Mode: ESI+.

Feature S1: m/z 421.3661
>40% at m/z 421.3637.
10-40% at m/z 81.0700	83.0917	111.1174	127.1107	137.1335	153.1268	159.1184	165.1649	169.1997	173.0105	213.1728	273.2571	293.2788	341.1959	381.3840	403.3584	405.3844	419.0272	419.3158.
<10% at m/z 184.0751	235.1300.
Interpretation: Precursor loses H2O to 403.3584. Fragments with one fitting formula: 165.1649 C12H21+, 137.1335 C10H17+, 111.1174 C8H15+. RT = 349 s

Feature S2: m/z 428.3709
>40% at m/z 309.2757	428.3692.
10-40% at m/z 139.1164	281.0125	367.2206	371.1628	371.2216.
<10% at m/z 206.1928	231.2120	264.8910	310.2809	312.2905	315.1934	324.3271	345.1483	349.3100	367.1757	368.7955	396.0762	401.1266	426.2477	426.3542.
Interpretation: Tentative composition C25H50NO4+. A better scan would help confirm this. RT = 278 s.
Peak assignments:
231.2120 C17H27+
309.2757 C20H37O2+
312.2905 C19H38NO2+
324.3271 C21H42NO+
349.3100 C23H41O2+ (loss of C2H9NO2)
428.3692 precursor

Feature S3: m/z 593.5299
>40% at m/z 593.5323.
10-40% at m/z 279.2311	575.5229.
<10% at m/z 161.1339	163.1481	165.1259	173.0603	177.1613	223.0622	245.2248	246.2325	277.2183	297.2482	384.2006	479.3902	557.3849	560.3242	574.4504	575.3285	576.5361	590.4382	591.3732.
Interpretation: Precursor loses H2O to 575.5229. RT = 313 s

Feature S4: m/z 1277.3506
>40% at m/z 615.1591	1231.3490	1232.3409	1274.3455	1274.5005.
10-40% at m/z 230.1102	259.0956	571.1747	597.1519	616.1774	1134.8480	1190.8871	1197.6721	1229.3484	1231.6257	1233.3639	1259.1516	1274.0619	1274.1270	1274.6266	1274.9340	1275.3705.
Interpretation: Precursor loses CO2 to 1233.3639, CH2O2 to 1231.3490, CH4S to 1229.3484. RT = 233 s

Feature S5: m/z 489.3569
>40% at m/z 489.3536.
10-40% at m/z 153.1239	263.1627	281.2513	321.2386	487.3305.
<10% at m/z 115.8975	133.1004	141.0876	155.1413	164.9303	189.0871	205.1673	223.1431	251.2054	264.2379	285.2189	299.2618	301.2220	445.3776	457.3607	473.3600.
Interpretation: Tentative composition C28H50NaO5+. This ion alone may not settle the call. RT = 318 s

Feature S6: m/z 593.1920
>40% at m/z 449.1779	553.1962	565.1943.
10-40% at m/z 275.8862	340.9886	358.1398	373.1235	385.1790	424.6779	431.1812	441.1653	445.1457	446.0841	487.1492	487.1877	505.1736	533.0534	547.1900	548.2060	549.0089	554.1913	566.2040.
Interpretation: Precursor loses CO to 565.1943, CH2O2 to 547.1900. RT = 227 s

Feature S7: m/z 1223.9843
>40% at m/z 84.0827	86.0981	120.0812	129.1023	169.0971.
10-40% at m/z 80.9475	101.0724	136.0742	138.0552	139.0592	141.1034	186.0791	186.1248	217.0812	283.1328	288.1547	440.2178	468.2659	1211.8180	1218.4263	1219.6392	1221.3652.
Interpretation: Fragments with one fitting formula: 101.0724 C4H9N2O+, 86.0981 C5H12N+, 84.0827 C5H10N+. Commonly read as 86.0981 (leucine or isoleucine immonium), 84.0827 (lysine or pipecolate immonium), though other structures fit. RT = 231 s

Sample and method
Sample origin: Homo sapiens
Instrument: maXis
Study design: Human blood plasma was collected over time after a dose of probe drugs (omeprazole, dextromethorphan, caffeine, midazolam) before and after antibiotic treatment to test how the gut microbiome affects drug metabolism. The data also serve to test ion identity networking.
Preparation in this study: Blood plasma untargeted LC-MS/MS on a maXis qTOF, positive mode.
Clinical group: after antibiotics
Method: LC-MS/MS positive mode maXis
Time: 005 min after dosing
Treatment: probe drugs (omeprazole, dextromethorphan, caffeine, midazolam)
Material: blood plasma
Data set: INN - Drug Metabolism Blood
